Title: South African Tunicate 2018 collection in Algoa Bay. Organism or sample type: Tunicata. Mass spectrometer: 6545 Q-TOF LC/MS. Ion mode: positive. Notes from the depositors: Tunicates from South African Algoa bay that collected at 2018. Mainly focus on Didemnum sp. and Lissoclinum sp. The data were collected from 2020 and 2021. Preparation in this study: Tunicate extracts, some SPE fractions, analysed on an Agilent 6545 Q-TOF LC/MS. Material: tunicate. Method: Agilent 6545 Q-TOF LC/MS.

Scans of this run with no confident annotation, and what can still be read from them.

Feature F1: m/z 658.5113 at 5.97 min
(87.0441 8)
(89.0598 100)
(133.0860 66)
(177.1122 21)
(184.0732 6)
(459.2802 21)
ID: Ion C33H72NO11+, likely [M+NH4]+ of C33H68O11; structure open. Estimated probability 0.78.
Structure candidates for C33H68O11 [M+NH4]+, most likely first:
C13-Alcohol-10-ethoxylate, CCCCCCCCCCCCCOCCOCCOCCOCCOCCOCCOCCOCCOCCOCCO (23%)
CCCCCCCCCCCC(C)OCCOCCOCCOCCOCCOCCOCCOCCOCCOCCO (20%)
CC(C)CCCCCCCCCCOCCOCCOCCOCCOCCOCCOCCOCCOCCOCCO (5%)
none of these (52%)
Peak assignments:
87.0441 = C4H7O2+
89.0598 = C4H9O2+
133.0860 = C6H13O3+
177.1122 = C8H17O4+
459.2802 = C20H43O11+ (loss of C13H29N)

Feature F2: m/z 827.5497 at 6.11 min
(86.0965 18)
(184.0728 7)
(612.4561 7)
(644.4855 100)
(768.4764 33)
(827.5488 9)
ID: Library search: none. Formula: undetermined. Neutral losses: C3H9N to 768.4764. By mass alone: 86.0965 C5H12N+.

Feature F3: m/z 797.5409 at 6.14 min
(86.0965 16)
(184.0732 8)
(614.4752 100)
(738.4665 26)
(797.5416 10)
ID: [M+Na]+ of C41H79N2O9P; a weak lead is SM(d16:1/PGF1alpha), CCCCCCCCCCCC=CC(O)C(COP(=O)([O-])OCC[N+](C)(C)C)NC(=O)CCCCCCC1C(O)CC(O)C1C=CC(O)CCCCC or something close to it. Class: Sphingolipids. Estimated probability 0.50.
Structure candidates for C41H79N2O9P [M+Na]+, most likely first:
SM(d16:1/PGF1alpha), CCCCCCCCCCCC=CC(O)C(COP(=O)([O-])OCC[N+](C)(C)C)NC(=O)CCCCCCC1C(O)CC(O)C1C=CC(O)CCCCC (12%)
CCCCCCCCCCCCCCCC(O)C(COP(=O)([O-])OCC[N+](C)(C)C)NC(=O)CC=CCC1C(O)CC(O)C1C=CC(O)CCCCC (8%)
none of these (80%)
Peak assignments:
86.0965 = C5H12N+
738.4665 = C38H70NNaO9P+ (loss of C3H9N)
797.5416 = C41H79N2NaO9P+ precursor

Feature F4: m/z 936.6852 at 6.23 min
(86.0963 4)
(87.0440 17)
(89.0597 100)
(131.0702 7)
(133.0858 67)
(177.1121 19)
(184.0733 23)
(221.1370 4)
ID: [M+NH4]+ of C46H94O17; a weak lead is CCCCCCCCCCCCCCOCCOCCOCCOCCOCCOCCOCCOCCOCCOCCOCCOCCOCCOCCOCCOCCO or something close to it. Estimated probability 0.51.
Structure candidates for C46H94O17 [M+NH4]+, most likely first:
CCCCCCCCCCCCCCOCCOCCOCCOCCOCCOCCOCCOCCOCCOCCOCCOCCOCCOCCOCCOCCO (41%)
none of these (59%)
Peak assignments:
87.0440 = C4H7O2+
89.0597 = C4H9O2+
131.0702 = C6H11O3+
133.0858 = C6H13O3+
177.1121 = C8H17O4+
184.0733 = C9H12O4+•

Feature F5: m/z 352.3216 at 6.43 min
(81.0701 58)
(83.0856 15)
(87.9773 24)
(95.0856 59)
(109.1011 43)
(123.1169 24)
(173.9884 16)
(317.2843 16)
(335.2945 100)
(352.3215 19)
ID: Tentatively the lipid FA 22:3 (C22H38O2, [M+NH4]+). Estimated probability 0.53.
Peak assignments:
81.0701 = C6H9+
83.0856 = C6H11+
95.0856 = C7H11+
109.1011 = C8H13+
123.1169 = C9H15+
317.2843 = C22H37O+ (loss of H2O + NH3)
335.2945 = C22H39O2+ (loss of NH3)
352.3215 = C22H42NO2+ precursor

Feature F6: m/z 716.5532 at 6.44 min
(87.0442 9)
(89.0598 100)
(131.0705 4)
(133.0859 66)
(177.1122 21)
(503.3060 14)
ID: Ion C36H78NO12+, likely [M+NH4]+ of C36H74O12; structure open. Estimated probability 0.77.
Structure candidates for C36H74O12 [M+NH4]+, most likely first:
CCCCCCCCCCCCCCOCCOCCOCCOCCOCCOCCOCCOCCOCCOCCOCCO (46%)
none of these (54%)
Peak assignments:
87.0442 = C4H7O2+
89.0598 = C4H9O2+
131.0705 = C6H11O3+
133.0859 = C6H13O3+
177.1122 = C8H17O4+
503.3060 = C22H47O12+

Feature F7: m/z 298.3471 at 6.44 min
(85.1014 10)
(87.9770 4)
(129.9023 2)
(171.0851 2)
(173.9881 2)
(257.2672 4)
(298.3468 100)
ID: The ion is C20H44N+.

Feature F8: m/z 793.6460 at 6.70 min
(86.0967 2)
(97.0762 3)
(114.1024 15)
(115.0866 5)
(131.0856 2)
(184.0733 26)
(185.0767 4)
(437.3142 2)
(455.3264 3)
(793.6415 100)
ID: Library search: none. Formula: undetermined. By mass alone: 131.0856 C10H11+, 115.0866 C5H11N2O+, 114.1024 C5H12N3+, 97.0762 C5H9N2+, 86.0967 C5H12N+.

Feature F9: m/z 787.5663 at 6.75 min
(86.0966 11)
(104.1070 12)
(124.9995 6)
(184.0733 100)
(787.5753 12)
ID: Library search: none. Formula: undetermined. By mass alone: 104.1070 C5H14NO+, 86.0966 C5H12N+.

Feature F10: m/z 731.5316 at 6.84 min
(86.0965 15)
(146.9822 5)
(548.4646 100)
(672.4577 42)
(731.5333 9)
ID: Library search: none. Formula: undetermined. Neutral losses: C3H9N to 672.4577. By mass alone: 86.0965 C5H12N+.

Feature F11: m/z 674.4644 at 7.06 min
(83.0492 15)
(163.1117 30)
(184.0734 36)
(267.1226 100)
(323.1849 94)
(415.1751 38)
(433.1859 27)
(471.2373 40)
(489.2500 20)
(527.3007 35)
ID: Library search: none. Formula: undetermined. By mass alone: 163.1117 C11H15O+, 83.0492 C5H7O+.

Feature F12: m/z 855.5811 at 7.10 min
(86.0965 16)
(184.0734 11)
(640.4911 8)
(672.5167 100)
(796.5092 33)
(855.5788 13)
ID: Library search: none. Formula: undetermined. Neutral losses: C3H9N to 796.5092. By mass alone: 86.0965 C5H12N+.

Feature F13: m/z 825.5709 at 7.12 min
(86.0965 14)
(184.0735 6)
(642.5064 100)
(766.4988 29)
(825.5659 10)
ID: Ion C43H83N2NaO9P+, likely [M+Na]+ of C43H83N2O9P; structure open. Estimated probability 0.79.
Structure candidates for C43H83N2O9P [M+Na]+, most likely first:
CCCCCCCCCCCCCC=CC(O)C(COP(=O)([O-])OCC[N+](C)(C)C)NC(=O)CCCCCCC1C(O)CC(O)C1C=CC(O)CCCCC (17%)
none of these (83%)
Peak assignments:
86.0965 = C5H12N+
766.4988 = C40H74NNaO9P+ (loss of C3H9N)
825.5659 = C43H83N2NaO9P+ precursor

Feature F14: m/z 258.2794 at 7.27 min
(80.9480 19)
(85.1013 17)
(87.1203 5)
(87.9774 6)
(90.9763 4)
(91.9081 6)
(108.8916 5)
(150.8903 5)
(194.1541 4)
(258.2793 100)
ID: The ion is C16H36NO+. This scan alone may not settle the call.

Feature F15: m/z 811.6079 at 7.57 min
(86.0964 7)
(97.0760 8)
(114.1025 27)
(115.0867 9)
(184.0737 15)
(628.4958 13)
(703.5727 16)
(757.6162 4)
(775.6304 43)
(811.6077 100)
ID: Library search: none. Formula: undetermined. Neutral losses: HCl to 775.6304. By mass alone: 115.0867 C5H11N2O+, 114.1025 C5H12N3+, 97.0760 C5H9N2+, 86.0964 C5H12N+.

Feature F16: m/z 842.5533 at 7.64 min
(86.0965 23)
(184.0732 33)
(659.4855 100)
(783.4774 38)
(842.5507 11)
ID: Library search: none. Formula: undetermined. Neutral losses: C3H9N to 783.4774. By mass alone: 86.0965 C5H12N+.

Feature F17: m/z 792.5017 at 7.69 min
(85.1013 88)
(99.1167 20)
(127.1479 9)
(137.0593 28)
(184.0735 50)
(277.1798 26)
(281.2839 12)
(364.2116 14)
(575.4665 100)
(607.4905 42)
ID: Tentatively the lipid PS 34:2;O2 (C40H74NO12P, [M+H]+). Estimated probability 0.61.
Peak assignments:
85.1013 = C6H13+
99.1167 = C7H15+
127.1479 = C9H19+
137.0593 = C8H9O2+
184.0735 = C5H15NO4P+
277.1798 = C17H25O3+
281.2839 = C19H37O+
364.2116 = C20H30NO5+
575.4665 = C36H63O5+
607.4905 = C37H67O6+ (loss of C3H8NO6P)

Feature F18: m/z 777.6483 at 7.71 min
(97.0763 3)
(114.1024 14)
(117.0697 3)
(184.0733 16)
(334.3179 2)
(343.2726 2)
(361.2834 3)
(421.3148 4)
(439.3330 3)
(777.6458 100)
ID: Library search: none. Formula: undetermined. By mass alone: 117.0697 C9H9+, 114.1024 C5H12N3+, 97.0763 C5H9N2+.

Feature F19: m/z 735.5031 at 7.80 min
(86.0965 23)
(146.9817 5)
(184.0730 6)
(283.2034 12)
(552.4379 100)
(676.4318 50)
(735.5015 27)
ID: Tentatively the lipid SM 34:4;O3 (C39H73N2O7P, [M+Na]+). Estimated probability 0.66.
Peak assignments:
86.0965 = C5H12N+
146.9817 = C2H5NaO4P+
676.4318 = C36H64NNaO7P+ (loss of C3H9N)
735.5015 = C39H73N2NaO7P+ precursor

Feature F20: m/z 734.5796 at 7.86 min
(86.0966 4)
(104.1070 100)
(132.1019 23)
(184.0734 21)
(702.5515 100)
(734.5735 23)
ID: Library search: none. Formula candidates: C40H80NO10+, score 0.65; C39H81N3O7P+, score 0.19. Assuming C40H80NO10+: peaks explained: 702.5515 C39H76NO9+, 132.1019 C6H14NO2+, 104.1070 C5H14NO+, 86.0966 C5H12N+. Neutral losses: CH4O to 702.5515.

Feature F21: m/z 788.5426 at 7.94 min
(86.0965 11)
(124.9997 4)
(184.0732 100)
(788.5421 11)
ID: Probably PS 36:2, C42H78NO10P, as [M+H]+. Estimated probability 0.84.
Peak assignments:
86.0965 = C5H12N+
124.9997 = C2H6O4P+
184.0732 = C5H15NO4P+
788.5421 = C42H79NO10P+ precursor

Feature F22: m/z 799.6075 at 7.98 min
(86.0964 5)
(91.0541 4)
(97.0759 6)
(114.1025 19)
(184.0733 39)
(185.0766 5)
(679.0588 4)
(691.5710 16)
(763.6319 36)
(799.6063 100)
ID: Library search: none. Formula: undetermined. Neutral losses: HCl to 763.6319. By mass alone: 114.1025 C5H12N3+, 97.0759 C5H9N2+, 91.0541 C7H7+, 86.0964 C5H12N+.

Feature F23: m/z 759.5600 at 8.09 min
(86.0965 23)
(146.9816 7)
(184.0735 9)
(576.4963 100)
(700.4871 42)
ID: Tentatively the lipid SM 34:0;O4 (C39H81N2O8P, [M+Na]+). Estimated probability 0.65.
Peak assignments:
86.0965 = C5H12N+
146.9816 = C2H5NaO4P+
700.4871 = C36H72NNaO8P+ (loss of C3H9N)

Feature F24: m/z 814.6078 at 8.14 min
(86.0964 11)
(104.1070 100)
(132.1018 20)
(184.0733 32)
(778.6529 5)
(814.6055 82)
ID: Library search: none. Formula: undetermined. By mass alone: 132.1018 C6H14NO2+, 104.1070 C5H14NO+, 86.0964 C5H12N+. Often a marker: 104.1070 (choline); isomers are possible.

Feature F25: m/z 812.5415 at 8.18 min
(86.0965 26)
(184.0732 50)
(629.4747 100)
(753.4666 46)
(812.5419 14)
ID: Tentatively the lipid PC 34:2;O2 (C42H80NO10P, [M+Na]+). Estimated probability 0.59.
Peak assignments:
86.0965 = C5H12N+
753.4666 = C39H71NaO10P+ (loss of C3H9N)
812.5419 = C42H80NNaO10P+ precursor

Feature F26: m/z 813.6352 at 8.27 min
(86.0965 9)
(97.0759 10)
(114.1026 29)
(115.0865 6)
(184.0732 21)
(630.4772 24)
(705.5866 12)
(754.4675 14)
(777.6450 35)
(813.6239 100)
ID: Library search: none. Formula: undetermined. By mass alone: 115.0865 C5H11N2O+, 114.1026 C5H12N3+, 97.0759 C5H9N2+, 86.0965 C5H12N+.

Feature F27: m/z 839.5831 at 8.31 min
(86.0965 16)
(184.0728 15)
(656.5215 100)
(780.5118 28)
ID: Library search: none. Formula: undetermined. Neutral losses: C3H9N to 780.5118. By mass alone: 86.0965 C5H12N+.

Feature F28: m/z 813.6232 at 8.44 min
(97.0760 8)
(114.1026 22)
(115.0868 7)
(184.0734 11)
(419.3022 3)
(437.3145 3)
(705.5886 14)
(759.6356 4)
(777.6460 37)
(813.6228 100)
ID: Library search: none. Formula: undetermined. Neutral losses: HCl to 777.6460. By mass alone: 115.0868 C5H11N2O+, 114.1026 C5H12N3+, 97.0760 C5H9N2+.

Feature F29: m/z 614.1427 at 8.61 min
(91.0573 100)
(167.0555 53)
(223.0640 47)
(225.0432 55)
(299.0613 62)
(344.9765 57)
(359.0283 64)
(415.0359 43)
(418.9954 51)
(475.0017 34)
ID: Reads as siloxane background ion. Estimated probability 0.95.

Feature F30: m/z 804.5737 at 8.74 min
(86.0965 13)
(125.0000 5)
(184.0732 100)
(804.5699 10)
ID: Tentative composition C43H83NO10P+. Estimated probability 0.63.
Peak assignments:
86.0965 = C5H12N+
125.0000 = C2H6O4P+
184.0732 = C5H15NO4P+
804.5699 = C43H83NO10P+ precursor

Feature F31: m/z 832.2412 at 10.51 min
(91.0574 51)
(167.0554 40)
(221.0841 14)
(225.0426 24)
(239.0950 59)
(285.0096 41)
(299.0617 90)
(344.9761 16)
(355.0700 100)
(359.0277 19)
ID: Reads as siloxane background ion. Estimated probability 0.95.

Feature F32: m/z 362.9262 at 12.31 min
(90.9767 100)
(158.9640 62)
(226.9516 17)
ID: Probably not a sample metabolite as such: salt cluster ion, C5H5O10Na6+. Estimated probability 0.94.
